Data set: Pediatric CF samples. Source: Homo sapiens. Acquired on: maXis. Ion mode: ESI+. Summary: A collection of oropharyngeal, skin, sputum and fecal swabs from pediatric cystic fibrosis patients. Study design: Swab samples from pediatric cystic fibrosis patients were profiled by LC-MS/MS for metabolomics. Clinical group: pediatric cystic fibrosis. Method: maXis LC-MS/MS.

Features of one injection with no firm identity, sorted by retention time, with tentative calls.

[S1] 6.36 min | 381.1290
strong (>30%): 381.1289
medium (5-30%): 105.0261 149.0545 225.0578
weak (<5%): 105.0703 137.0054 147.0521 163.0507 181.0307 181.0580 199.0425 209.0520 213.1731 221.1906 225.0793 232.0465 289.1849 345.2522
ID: Tentative composition C20H22NaO6+. A better scan would help confirm this.

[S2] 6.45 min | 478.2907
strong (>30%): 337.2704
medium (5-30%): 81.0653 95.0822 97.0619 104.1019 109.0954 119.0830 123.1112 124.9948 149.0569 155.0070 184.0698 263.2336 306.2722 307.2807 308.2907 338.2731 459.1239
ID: Composition C23H45NO7P+; not identified further.

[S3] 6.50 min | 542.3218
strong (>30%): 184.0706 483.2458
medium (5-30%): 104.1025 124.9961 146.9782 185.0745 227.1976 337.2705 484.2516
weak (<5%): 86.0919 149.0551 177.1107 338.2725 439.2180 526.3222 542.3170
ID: Tentative composition C28H49NO7P+. A better scan would help confirm this.

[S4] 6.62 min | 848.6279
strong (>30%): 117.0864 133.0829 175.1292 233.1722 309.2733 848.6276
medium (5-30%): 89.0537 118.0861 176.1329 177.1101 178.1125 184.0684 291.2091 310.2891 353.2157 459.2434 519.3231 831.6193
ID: Tentative composition C42H90NO15+. A better scan would help confirm this. Some main peaks are unassigned, so the spectrum may be mixed.

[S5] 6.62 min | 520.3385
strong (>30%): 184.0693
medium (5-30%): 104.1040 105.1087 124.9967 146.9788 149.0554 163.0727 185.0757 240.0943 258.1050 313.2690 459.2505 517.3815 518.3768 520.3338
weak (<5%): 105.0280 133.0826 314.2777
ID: Composition C26H51NO7P+; not identified further. A better scan would help confirm this.

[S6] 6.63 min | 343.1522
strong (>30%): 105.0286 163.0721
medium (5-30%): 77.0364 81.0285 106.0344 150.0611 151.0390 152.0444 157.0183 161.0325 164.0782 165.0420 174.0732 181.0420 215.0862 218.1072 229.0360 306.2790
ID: Composition C20H23O5+; not identified further. Some main peaks are unassigned, so the spectrum may be mixed.

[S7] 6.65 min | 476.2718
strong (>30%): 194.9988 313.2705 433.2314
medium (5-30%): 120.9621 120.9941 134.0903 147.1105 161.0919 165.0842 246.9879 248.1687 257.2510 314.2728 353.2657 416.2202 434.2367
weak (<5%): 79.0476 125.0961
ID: A weak lead: LPE 16:0, C21H44NO7P, [M+Na]+.

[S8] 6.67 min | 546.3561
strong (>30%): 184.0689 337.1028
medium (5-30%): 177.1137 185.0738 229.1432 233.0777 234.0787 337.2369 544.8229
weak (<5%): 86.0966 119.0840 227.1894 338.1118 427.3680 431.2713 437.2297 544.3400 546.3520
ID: Tentative composition C28H53NO7P+. A better scan would help confirm this.

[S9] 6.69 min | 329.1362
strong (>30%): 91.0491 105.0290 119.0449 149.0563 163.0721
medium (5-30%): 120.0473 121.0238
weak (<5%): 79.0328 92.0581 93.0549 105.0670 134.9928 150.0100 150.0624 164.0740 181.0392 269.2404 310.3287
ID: Composition C19H21O5+; not identified further. A better scan would help confirm this. Some main peaks are unassigned, so the spectrum may be mixed.

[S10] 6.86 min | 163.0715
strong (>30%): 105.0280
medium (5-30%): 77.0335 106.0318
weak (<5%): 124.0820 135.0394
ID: Tentative composition C8H12NaO2+. Possibly formed in the source. Some main peaks are unassigned, so the spectrum may be mixed.

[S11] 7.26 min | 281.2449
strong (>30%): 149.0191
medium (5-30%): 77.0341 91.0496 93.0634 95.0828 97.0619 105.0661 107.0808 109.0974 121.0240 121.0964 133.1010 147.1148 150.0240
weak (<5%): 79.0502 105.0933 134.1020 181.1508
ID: Tentative composition C18H33O2+. A better scan would help confirm this. Some main peaks are unassigned, so the spectrum may be mixed.

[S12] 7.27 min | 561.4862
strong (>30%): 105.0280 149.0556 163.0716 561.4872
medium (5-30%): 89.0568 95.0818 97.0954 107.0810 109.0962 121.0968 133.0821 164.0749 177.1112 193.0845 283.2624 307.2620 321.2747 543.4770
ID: Tentative composition C36H65O4+. Some main peaks are unassigned, so the spectrum may be mixed.

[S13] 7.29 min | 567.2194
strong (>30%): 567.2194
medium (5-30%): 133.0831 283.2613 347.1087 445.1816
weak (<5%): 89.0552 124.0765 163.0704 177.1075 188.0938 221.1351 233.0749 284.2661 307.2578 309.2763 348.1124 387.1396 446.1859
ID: Tentative composition C29H36NaO10+. A better scan would help confirm this.

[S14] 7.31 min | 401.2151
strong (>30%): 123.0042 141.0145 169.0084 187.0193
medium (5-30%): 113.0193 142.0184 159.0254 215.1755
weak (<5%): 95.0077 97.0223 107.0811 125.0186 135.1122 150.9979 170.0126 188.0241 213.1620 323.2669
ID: Likely formula C20H32O8 ([M+H]+, ion C20H33O8+). Some main peaks are unassigned, so the spectrum may be mixed.

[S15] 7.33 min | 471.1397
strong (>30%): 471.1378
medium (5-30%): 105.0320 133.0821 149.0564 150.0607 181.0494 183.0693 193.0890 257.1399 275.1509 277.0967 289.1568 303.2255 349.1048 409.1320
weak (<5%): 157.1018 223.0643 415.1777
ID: Tentative composition C23H28KO8+. A better scan would help confirm this.

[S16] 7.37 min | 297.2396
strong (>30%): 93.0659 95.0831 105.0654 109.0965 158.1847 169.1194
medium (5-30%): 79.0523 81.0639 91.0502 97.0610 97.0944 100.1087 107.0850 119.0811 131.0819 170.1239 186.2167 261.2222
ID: Tentative composition C18H33O3+. A better scan would help confirm this. Some main peaks are unassigned, so the spectrum may be mixed.

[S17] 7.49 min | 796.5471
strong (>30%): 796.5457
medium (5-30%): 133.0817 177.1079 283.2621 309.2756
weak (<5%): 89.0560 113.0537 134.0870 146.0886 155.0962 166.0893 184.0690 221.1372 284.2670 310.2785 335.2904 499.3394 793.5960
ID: Tentative composition C44H79NO9P+. A better scan would help confirm this.

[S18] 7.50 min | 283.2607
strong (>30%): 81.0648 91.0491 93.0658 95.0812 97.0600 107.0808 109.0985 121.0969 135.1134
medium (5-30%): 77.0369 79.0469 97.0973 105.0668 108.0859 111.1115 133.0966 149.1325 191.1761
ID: Tentative composition C18H35O2+. A better scan would help confirm this. Some main peaks are unassigned, so the spectrum may be mixed.

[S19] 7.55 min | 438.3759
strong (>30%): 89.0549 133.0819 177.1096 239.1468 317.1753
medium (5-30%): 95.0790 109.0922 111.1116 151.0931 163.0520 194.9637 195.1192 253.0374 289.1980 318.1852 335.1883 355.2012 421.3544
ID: Tentative composition C23H52NO6+. A better scan would help confirm this. Some main peaks are unassigned, so the spectrum may be mixed.

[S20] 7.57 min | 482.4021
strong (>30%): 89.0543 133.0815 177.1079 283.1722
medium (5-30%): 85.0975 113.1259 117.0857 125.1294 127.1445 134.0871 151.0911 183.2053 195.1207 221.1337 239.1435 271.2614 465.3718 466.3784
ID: Composition C25H56NO7+; not identified further. A better scan would help confirm this. Some main peaks are unassigned, so the spectrum may be mixed.

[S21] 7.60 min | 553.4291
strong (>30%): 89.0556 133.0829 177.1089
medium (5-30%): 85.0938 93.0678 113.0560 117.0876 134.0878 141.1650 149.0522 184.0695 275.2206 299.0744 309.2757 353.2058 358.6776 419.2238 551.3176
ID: Tentative composition C29H61O9+. Some main peaks are unassigned, so the spectrum may be mixed.

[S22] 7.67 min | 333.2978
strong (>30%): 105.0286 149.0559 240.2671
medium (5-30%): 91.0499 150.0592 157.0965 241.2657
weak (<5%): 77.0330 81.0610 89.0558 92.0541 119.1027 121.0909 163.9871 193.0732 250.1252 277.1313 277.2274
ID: Tentative composition C19H41O4+. A better scan would help confirm this. Some main peaks are unassigned, so the spectrum may be mixed.

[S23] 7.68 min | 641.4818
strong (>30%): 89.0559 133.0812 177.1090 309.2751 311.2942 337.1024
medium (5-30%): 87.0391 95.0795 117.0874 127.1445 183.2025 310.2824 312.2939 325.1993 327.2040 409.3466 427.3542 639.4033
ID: Tentative composition C33H69O11+. A better scan would help confirm this. Some main peaks are unassigned, so the spectrum may be mixed.

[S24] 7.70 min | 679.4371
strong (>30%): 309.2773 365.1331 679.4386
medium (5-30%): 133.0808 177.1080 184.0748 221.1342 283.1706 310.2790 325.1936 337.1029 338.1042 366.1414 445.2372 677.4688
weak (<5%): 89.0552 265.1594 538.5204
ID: Tentative composition C33H68KO11+. Another ion of the same compound would help confirm this.

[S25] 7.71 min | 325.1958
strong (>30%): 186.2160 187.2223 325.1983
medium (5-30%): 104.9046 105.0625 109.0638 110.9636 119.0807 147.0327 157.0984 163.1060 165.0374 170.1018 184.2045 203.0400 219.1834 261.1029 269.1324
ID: Tentative composition C16H30NaO5+. Another ion of the same compound would help confirm this. Some main peaks are unassigned, so the spectrum may be mixed.
